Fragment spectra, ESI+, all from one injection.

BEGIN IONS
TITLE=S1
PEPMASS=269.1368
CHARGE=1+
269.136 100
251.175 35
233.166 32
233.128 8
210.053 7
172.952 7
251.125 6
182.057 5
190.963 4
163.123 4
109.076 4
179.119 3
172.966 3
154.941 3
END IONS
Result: Best ion formula, uncertain: C12H22NaO5+. This scan alone may not settle the call. Retention 1.4 min.

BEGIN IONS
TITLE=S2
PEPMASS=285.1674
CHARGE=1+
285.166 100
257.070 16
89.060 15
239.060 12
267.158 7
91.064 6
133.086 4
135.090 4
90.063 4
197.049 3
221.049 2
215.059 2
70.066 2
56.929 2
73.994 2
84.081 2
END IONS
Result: Precursor loses H2O to 267.158. Fragments with one fitting formula: 133.086 C6H13O3+, 89.060 C4H9O2+, 84.081 C5H10N+, 70.066 C4H8N+. Commonly read as 133.086 (polyethylene glycol unit), 89.060 (polyethylene glycol unit), though other structures fit. Retention 1.3 min.

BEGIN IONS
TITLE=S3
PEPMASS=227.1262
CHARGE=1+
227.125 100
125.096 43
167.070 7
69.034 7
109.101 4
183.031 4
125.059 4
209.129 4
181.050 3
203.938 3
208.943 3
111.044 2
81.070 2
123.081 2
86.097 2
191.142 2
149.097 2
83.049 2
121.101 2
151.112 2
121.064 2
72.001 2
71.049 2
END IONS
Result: Fragments with one fitting formula: 125.096 C8H13O+, 123.081 C8H11O+, 109.101 C8H13+, 81.070 C6H9+, 69.034 C4H5O+. Retention 1.4 min.

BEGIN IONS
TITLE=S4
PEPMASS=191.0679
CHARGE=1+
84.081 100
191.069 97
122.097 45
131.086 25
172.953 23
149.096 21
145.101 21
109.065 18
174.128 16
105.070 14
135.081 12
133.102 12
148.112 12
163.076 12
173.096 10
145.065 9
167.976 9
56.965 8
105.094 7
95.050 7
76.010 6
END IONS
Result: Fragments with one fitting formula: 135.081 C9H11O+, 109.065 C7H9O+, 105.070 C8H9+, 95.050 C6H7O+, 84.081 C5H10N+. Commonly read as 84.081 (lysine or pipecolate immonium), though other structures fit. Retention 1.3 min.

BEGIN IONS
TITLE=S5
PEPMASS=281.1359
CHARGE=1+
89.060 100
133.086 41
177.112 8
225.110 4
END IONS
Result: Best ion formula, uncertain: C13H22NaO5+. Another ion of the same compound would help confirm this. (p = 0.76). Retention 1.5 min.
Fragment ions: 225.110 = C10H18NaO4+ loss of C3H4O; 177.112 = C8H17O4+ loss of C5H5NaO; 133.086 = C6H13O3+ loss of C7H9NaO2; 89.060 = C4H9O2+ loss of C9H13NaO3

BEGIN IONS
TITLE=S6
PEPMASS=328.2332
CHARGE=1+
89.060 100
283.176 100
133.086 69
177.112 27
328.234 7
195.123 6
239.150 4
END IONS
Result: [M+NH4]+ of C14H30O7; best candidate, uncertain: CCOCCOCCOCCOCCOCCOCCO. (p = 0.63). Retention 1.5 min.
Ranked candidates for C14H30O7 [M+NH4]+: CCOCCOCCOCCOCCOCCOCCO (0.63); other (0.37)
Fragment ions: 328.234 = C14H34NO7+ (precursor); 283.176 = C12H27O7+ loss of C2H7N; 239.150 = C10H23O6+ loss of C4H11NO; 195.123 = C8H19O5+ loss of C6H15NO2; 177.112 = C8H17O4+ loss of C6H17NO3; 133.086 = C6H13O3+ loss of C8H21NO4; 89.060 = C4H9O2+

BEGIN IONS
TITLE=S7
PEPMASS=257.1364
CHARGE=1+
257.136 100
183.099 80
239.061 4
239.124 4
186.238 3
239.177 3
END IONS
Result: Best ion formula, uncertain: C11H22NaO5+. This scan alone may not settle the call. (p = 0.81). Retention 1.3 min.
Ranked candidates for C11H22O5 [M+Na]+: Xylarioic acid B, CCC(C)C(O)C(C)(O)C(O)C(C)C(=O)O (0.10); Methyl 3,7,9-trihydroxydecanoate, COC(=O)CC(O)CCCC(O)CC(C)O (0.04); other (0.86)
Fragment ions: 257.136 = C11H22NaO5+ (precursor); 183.099 = C8H16NaO3+ loss of C3H6O2

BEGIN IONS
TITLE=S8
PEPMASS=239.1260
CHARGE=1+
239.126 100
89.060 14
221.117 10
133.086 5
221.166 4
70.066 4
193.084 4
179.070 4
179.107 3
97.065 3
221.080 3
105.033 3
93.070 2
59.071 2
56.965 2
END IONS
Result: Precursor loses C2H6O to 193.084. Fragments with one fitting formula: 133.086 C6H13O3+, 97.065 C6H9O+, 93.070 C7H9+, 89.060 C4H9O2+, 70.066 C4H8N+. Commonly read as 133.086 (polyethylene glycol unit), 89.060 (polyethylene glycol unit), 70.066 (proline immonium), though other structures fit. Retention 1.5 min.

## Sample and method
Sample origin: Homo sapiens
Instrument: Q Exactive
Preparation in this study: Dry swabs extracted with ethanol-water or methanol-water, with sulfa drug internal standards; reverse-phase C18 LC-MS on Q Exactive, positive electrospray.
This injection: extract: methanol-water (4:1); clinical group: Staphylococcus aureus device infection; method: C18 reverse phase, positive ESI, Q Exactive; time: day 24; material: saliva swab; treatment: bacteriophage therapy with antibiotics
Title: Bacteriophage
